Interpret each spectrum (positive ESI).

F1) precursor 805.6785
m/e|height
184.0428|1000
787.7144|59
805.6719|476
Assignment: Best ion formula, uncertain: C45H94N2O7P+. A better scan would help confirm this. Eluted at 22.7 min.

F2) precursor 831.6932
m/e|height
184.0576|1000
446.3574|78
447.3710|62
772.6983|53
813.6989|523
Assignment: Best ion formula, uncertain: C47H96N2O7P+. A better scan would help confirm this. Eluted at 22.7 min.

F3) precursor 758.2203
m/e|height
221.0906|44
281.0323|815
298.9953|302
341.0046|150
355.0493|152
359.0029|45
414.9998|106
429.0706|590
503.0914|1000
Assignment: Likely siloxane background ion. A better scan would help confirm this. Eluted at 22.7 min.

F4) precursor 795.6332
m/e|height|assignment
146.9818|132|C2H5NaO4P+
612.5685|1000|
736.5622|342|C41H80NNaO6P+ (C3H9N lost)
Assignment: Likely formula C44H89N2O6P ([M+Na]+, ion C44H89N2NaO6P+). Likely class: Sphingolipids. Eluted at 22.8 min.

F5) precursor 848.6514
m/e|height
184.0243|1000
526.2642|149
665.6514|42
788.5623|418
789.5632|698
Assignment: Composition C50H91NO7P+; not identified further. A better scan would help confirm this. Eluted at 22.8 min.

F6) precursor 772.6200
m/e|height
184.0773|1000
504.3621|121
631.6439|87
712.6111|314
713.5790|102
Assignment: Best ion formula, uncertain: C44H87NO7P+. A better scan would help confirm this. Eluted at 22.8 min.

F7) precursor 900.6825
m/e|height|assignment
184.0487|1000|
590.5593|98|
602.5704|44|
616.6944|43|
778.5708|46|C45H81NO7P+
780.6376|40|
840.6817|364|
841.6715|398|C52H92NO5P+•
842.6544|70|
881.9660|49|
Assignment: Likely the lipid PC O-46:8 (C54H94NO7P, [M+H]+). A better scan would help confirm this. Eluted at 22.9 min.

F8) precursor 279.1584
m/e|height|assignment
149.0232|1000|C8H5O3+
Assignment: Likely formula C16H22O4 ([M+H]+, ion C16H23O4+). Likely class: Benzene and substituted derivatives. Eluted at 22.9 min.
Structure candidates for C16H22O4 [M+H]+, most likely first: Dibutyl phthalate, CCCCOC(=O)c1ccccc1C(=O)OCCCC: 0.27; Diisobutyl phthalate, CC(C)COC(=O)c1ccccc1C(=O)OCC(C)C: 0.06; Octyl hydrogen phthalate, CCCCCCCCOC(=O)c1ccccc1C(=O)O: 0.05; not listed: 0.62

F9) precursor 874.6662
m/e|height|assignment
184.0242|310|
526.3545|83|
813.6685|68|
814.6446|1000|C50H89NO5P+ (C2H4O2 lost)
815.6172|670|C49H86NO6P+•
Assignment: Likely formula C52H92NO7P ([M+H]+, ion C52H93NO7P+). A better scan would help confirm this. Eluted at 23.0 min.

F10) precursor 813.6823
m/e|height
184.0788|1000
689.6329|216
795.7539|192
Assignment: Best ion formula, uncertain: C47H94N2O6P+. A better scan would help confirm this. Some main peaks are unassigned, so the spectrum may be mixed. Eluted at 23.0 min.

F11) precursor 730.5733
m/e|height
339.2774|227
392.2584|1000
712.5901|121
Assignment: Composition C41H81NO7P+; not identified further. A better scan would help confirm this. Eluted at 23.0 min.

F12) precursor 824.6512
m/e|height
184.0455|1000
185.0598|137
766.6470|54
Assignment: Best ion formula, uncertain: C48H91NO7P+. A better scan would help confirm this. Eluted at 23.0 min.

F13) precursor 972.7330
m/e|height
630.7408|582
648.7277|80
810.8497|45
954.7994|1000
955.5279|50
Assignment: Best ion formula, uncertain: C54H102NO13+. A better scan would help confirm this. Some main peaks are unassigned, so the spectrum may be mixed. Eluted at 23.1 min.

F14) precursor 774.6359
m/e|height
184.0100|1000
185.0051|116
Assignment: Best ion formula, uncertain: C44H89NO7P+. A better scan would help confirm this. Some main peaks are unassigned, so the spectrum may be mixed. Eluted at 23.1 min.

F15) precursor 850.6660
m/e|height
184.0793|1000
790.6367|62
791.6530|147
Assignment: Best ion formula, uncertain: C50H93NO7P+. A better scan would help confirm this. Some main peaks are unassigned, so the spectrum may be mixed. Eluted at 23.1 min.

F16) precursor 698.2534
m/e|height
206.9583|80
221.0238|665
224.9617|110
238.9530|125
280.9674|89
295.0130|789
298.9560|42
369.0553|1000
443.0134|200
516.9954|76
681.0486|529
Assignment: Likely siloxane background ion. A better scan would help confirm this. Eluted at 23.1 min.

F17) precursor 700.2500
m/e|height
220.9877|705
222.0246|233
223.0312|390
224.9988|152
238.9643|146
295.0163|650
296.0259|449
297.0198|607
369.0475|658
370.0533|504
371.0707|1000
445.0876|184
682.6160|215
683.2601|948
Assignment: Likely siloxane background ion. A better scan would help confirm this. Eluted at 23.2 min.

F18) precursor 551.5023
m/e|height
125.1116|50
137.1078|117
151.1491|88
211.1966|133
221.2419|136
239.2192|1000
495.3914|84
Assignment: Composition C35H67O4+; not identified further. A better scan would help confirm this. Eluted at 23.2 min.

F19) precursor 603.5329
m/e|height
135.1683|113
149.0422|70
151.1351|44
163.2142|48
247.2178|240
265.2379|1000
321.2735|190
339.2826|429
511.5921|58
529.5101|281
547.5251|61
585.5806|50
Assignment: Best ion formula, uncertain: C39H71O4+. Some main peaks are unassigned, so the spectrum may be mixed. Eluted at 23.4 min.

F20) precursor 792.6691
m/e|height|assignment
252.2687|118|C17H34N+
264.2686|1000|C18H34N+
282.2790|112|C18H36NO+
614.6238|45|C42H80NO+
Assignment: Likely the lipid HexCer 42:2;O2 (C48H91NO8, [M+H-H2O]+). Eluted at 23.5 min.

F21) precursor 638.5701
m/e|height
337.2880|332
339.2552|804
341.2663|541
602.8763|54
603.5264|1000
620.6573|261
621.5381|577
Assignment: Best ion formula, uncertain: C39H76NO5+. Eluted at 23.5 min.

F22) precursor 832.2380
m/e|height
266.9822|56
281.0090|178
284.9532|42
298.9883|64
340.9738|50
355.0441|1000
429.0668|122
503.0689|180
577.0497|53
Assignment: Likely siloxane background ion. A better scan would help confirm this. Eluted at 23.5 min.

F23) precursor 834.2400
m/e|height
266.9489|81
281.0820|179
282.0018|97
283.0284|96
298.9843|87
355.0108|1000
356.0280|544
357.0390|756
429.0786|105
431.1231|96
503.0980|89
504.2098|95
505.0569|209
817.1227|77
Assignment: Likely siloxane background ion. A better scan would help confirm this. Eluted at 23.5 min.

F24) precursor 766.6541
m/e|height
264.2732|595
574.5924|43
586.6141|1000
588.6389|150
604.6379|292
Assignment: Composition C46H88NO7+; not identified further. A better scan would help confirm this. Eluted at 23.6 min.

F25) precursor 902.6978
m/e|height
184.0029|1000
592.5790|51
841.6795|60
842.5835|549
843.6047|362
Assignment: Likely the lipid PC O-46:7 (C54H96NO7P, [M+H]+). A better scan would help confirm this. Eluted at 23.7 min.

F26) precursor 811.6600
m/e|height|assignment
146.9818|112|C2H5NaO4P+
184.0732|238|
627.5889|72|
628.5992|615|C40H79NNaO2+
751.5787|86|
752.5925|1000|C42H84NNaO6P+ (C3H9N lost)
811.6659|241|C45H93N2NaO6P+ precursor
Assignment: Likely the lipid SM 40:0;O2 (C45H93N2O6P, [M+Na]+). Eluted at 23.7 min.

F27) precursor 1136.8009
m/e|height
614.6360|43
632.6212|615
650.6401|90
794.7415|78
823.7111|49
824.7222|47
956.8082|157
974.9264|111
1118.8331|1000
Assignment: Best ion formula, uncertain: C60H114NO18+. A better scan would help confirm this. Some main peaks are unassigned, so the spectrum may be mixed. Eluted at 23.8 min.

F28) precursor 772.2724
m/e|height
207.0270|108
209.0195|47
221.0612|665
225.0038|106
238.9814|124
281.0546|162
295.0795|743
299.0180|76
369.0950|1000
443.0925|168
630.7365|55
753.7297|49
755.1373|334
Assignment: Likely siloxane background ion. A better scan would help confirm this. Eluted at 23.9 min.

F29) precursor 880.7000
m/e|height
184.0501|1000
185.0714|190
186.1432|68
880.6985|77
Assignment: Best ion formula, uncertain: C52H97NO7P+. What was isolated is the M+2 isotope of that ion. Eluted at 24.0 min.

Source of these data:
Organism or sample type: Homo sapiens
Acquired on: LTQ Velos ETD
Sample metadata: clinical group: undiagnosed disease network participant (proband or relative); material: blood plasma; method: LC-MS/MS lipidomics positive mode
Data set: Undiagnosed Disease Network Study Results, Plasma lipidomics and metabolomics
